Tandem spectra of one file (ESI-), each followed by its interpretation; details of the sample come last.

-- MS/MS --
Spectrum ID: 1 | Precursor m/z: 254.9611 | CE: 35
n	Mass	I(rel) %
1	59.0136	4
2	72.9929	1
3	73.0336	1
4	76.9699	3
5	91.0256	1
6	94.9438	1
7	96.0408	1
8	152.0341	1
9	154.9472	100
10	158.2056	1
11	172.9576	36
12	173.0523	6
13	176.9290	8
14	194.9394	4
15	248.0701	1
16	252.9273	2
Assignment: Likely inorganic or metal-containing ion. RT 406 s.

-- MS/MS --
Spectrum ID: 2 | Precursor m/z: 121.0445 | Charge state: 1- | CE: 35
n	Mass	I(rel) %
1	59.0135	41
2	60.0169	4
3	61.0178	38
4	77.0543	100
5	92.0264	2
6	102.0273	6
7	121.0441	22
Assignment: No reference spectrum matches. No confident formula. Losses from the precursor: CO2 to 77.0543. RT 406 s.

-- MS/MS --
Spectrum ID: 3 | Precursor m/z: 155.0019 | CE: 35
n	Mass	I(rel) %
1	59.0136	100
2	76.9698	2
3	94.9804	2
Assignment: Ion formula probably C3H7O5S-. A better scan would help confirm this. The spectrum may be mixed. RT 406 s.
Fragment ions: 59.0136 C2H3O2- (CH4O3S lost)

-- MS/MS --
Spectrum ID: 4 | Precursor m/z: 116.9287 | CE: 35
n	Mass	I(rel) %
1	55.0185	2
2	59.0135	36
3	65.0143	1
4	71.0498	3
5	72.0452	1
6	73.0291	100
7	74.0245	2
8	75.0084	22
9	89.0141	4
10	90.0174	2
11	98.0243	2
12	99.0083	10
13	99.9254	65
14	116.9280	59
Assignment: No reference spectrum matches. No confident formula. The spectrum may be mixed. RT 407 s.

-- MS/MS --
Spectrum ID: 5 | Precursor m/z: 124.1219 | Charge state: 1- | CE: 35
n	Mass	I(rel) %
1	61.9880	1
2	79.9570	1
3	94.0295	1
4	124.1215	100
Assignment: Likely inorganic or metal-containing ion. A better scan would help confirm this. RT 407 s.

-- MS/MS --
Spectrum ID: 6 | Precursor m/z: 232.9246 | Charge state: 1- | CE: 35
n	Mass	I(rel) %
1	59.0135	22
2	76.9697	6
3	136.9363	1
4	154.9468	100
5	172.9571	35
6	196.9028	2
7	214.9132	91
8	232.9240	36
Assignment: Likely inorganic or metal-containing ion. RT 408 s.

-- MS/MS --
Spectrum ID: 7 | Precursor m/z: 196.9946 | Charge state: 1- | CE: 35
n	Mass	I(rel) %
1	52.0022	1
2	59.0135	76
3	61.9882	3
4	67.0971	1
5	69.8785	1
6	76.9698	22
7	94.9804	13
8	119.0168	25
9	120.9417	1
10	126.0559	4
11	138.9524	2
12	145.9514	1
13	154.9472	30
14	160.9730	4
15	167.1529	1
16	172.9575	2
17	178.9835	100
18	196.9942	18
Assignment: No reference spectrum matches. Candidate ion formulas, none certain: C5H9O4S2- (score 0.82, explains 80%). Top candidate: [M-H]- of C5H10O4S2. Assuming C5H9O4S2-: fragments: 178.9835 C5H7O3S2-, 154.9472 C2H3O4S2-, 119.0168 C4H7O2S-, 94.9804 CH3O3S-, 76.9698 CHO2S-, 59.0135 C2H3O2-. Losses from the precursor: H2O to 178.9835, C3H6 to 154.9472. RT 408 s.

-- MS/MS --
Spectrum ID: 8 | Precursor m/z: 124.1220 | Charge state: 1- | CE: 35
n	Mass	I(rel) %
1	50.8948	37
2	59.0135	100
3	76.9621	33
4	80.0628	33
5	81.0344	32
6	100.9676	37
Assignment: Likely inorganic or metal-containing ion. A better scan would help confirm this. RT 409 s.

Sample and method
Sample origin: Homo sapiens
Instrument: Thermo Orbitrap Fusion Lumos Tribrid
Method: HILIC negative mode
Clinical group: leukemia
Material: pre-infusion CD19 CAR-T cells
Sample: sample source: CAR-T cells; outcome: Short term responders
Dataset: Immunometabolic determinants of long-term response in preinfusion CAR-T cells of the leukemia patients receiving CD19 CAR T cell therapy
